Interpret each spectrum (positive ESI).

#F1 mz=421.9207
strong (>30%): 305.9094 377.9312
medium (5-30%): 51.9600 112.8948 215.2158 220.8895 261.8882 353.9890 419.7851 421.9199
Reads as inorganic or metal-containing ion. (p = 0.65). RT = 717 s

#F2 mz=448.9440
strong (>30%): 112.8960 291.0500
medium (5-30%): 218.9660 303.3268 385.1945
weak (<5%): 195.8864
Reads as inorganic or metal-containing ion. (p = 0.65). RT = 725 s

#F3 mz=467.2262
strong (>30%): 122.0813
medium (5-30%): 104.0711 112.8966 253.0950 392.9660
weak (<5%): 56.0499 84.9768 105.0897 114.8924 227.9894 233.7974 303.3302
Small ions: 122.0813 C4H12NO3+, 104.0711 C4H10NO2+. No formula scored well. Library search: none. RT = 745 s

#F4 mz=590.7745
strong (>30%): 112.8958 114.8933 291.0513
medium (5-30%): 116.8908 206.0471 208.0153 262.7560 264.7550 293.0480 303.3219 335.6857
Reads as inorganic or metal-containing ion. (p = 0.80). RT = 771 s

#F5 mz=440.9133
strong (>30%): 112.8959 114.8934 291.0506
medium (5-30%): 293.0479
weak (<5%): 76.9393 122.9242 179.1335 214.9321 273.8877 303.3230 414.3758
Reads as inorganic or metal-containing ion. (p = 0.80). RT = 775 s

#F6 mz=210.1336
strong (>30%): 88.0762 [C4H10NO+] 106.0866 [C4H12NO2+] 210.1330 [C8H20NO5+ precursor]
medium (5-30%): 70.0656 [C4H8N+] 118.0861 [C5H12NO2+]
weak (<5%): 116.9773
[M+H]+ of C8H19NO5; a weak lead is bis-tris, OCCN(CCO)C(CO)(CO)CO or something close to it. Class: Organonitrogen compounds. (p = 0.65). RT = 819 s.
Ranked candidates for C8H19NO5 [M+H]+: 0.49 bis-tris, OCCN(CCO)C(CO)(CO)CO; 0.51 something else

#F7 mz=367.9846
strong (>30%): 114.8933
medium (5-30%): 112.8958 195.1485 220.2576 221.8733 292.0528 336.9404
Reads as inorganic or metal-containing ion. (p = 0.80). RT = 826 s

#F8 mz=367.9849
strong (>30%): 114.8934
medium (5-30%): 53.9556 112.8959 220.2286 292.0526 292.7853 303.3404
Reads as inorganic or metal-containing ion. (p = 0.80). RT = 865 s

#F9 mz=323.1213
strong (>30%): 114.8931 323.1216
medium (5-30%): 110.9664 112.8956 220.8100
Best ion formula, uncertain: C10H24KN2O7+. This ion alone may not settle the call. RT = 880 s

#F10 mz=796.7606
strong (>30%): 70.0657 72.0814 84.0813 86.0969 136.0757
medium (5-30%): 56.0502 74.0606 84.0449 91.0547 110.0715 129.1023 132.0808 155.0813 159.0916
Small ions: 110.0715 C5H8N3+, 91.0547 C7H7+, 86.0969 C5H12N+, 84.0813 C5H10N+, 84.0449 C4H6NO+, 74.0606 C3H8NO+. No formula scored well. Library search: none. RT = 891 s

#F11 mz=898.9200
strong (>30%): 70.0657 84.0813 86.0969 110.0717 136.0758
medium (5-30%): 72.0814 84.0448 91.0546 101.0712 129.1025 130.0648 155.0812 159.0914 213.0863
Small ions: 110.0717 C5H8N3+, 101.0712 C4H9N2O+, 91.0546 C7H7+, 86.0969 C5H12N+, 84.0813 C5H10N+, 84.0448 C4H6NO+. No formula scored well. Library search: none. RT = 891 s

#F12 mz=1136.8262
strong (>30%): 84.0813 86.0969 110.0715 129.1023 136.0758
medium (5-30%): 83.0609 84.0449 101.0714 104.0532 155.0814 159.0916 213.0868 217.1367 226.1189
Small ions: 110.0715 C5H8N3+, 101.0714 C4H9N2O+, 86.0969 C5H12N+, 84.0813 C5H10N+, 84.0449 C4H6NO+, 83.0609 C4H7N2+. No formula scored well. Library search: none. RT = 891 s

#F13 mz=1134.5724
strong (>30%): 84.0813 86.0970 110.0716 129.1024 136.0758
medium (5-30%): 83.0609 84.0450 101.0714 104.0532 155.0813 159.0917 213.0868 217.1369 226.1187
Small ions: 110.0716 C5H8N3+, 101.0714 C4H9N2O+, 86.0970 C5H12N+, 84.0813 C5H10N+, 84.0450 C4H6NO+, 83.0609 C4H7N2+. No formula scored well. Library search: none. RT = 893 s

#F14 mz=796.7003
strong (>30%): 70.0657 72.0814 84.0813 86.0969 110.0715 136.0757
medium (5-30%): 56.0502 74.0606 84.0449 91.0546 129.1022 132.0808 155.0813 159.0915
Small ions: 110.0715 C5H8N3+, 91.0546 C7H7+, 86.0969 C5H12N+, 84.0813 C5H10N+, 84.0449 C4H6NO+, 74.0606 C3H8NO+, 72.0814 C4H10N+. No formula scored well. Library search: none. RT = 898 s

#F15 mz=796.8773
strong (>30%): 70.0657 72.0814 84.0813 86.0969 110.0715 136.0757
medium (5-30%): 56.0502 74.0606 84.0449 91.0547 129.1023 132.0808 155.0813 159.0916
Small ions: 110.0715 C5H8N3+, 91.0547 C7H7+, 86.0969 C5H12N+, 84.0813 C5H10N+, 84.0449 C4H6NO+, 74.0606 C3H8NO+. No formula scored well. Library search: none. RT = 899 s

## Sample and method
Mass spectrometer: Q Exactive HF
Preparation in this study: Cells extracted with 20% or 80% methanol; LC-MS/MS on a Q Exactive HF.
Run type: pooled QC
Title: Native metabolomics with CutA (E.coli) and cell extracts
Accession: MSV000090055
